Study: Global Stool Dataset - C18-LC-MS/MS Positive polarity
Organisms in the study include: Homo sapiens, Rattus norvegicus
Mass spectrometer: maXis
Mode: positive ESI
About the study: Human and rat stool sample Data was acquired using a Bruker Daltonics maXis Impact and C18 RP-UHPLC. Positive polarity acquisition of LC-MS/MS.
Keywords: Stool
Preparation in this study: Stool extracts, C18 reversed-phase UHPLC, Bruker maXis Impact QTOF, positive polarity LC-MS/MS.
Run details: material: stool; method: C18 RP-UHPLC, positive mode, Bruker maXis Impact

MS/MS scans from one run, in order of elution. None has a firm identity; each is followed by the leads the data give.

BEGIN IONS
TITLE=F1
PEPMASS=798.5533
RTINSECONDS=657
155.0744 5
191.1078 5 C12H15O2+
201.0282 5 C8H10O4P+
225.1662 5
229.1294 5
245.0116 5
245.0707 5
264.2705 5 C18H34N+
271.1432 6 C14H24O3P+
291.2357 6
321.2246 5 C16H33O6+
321.6629 5
327.3109 5
335.1681 11 C15H27O8+
372.2116 6
373.1325 5
377.2709 6
384.6780 5
386.2468 5
405.2497 6
409.2079 9
411.2203 7
428.2268 5 C21H34NO8+
441.2944 7 C21H46O7P+
475.2234 5 C19H40O11P+
477.0711 4
520.5151 8
538.4180 5 C28H61NO6P+
538.5220 100
539.5270 33
540.5300 12
577.3481 5
598.1460 6
601.2418 4
671.1302 5
795.2897 5
END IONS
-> A weak lead: PI-Cer 34:0;O3, C40H80NO12P, [M+H]+.

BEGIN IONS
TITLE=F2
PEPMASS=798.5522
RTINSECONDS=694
123.1158 4
177.1268 4
185.9400 4
195.0893 4
253.0886 4
253.2731 4
265.2719 3
266.2763 4
294.2861 6
305.1948 4 C15H29O6+
312.2883 8 C19H38NO2+
313.2198 4
313.3042 9
314.3043 4
326.3058 11 C20H40NO2+
327.3046 5 C24H39+
335.1266 4
338.1463 4
339.2328 3
351.2169 6 C20H31O5+
351.2589 6
380.1608 4
448.2022 4
448.7200 5
481.2302 4
520.5150 9
521.5150 4
528.9863 4
538.5229 100
539.5269 24
540.5345 6 C34H70NO3+
576.6027 4
613.3205 4
702.1291 4
702.7402 4
709.4271 4
END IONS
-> A weak lead: PI-Cer 34:0;O3, C40H80NO12P, [M+H]+.

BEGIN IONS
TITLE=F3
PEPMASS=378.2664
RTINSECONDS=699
94.8796 4
95.0853 4 C7H11+
99.0465 4
107.0846 6 C8H11+
108.0454 25 C6H6NO+
108.0692 4
109.0509 6
109.0995 8 C8H13+
110.0601 18 C6H8NO+
114.9413 4
125.9886 4
135.1138 4
136.0406 100 C7H6NO2+
137.0402 9
138.0537 11 C7H8NO2+
148.1144 6
149.1338 4
151.1513 5
154.0507 17 C7H8NO3+
164.0357 6 C8H6NO3+
165.0393 6
173.0109 5
220.1002 9
224.0906 5 C11H14NO4+ loss of C11H22
225.2219 8 C15H29O+ loss of C7H7NO3
250.0306 4
262.1524 4
289.1563 4
293.1824 5
294.1225 5
299.1310 4
304.1910 4
334.2704 5 C21H36NO2+ loss of CO2
360.2553 44 C22H34NO3+ loss of H2O
361.2598 13
378.2653 69 C22H36NO4+ precursor
END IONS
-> Ion formula probably C22H36NO4+.
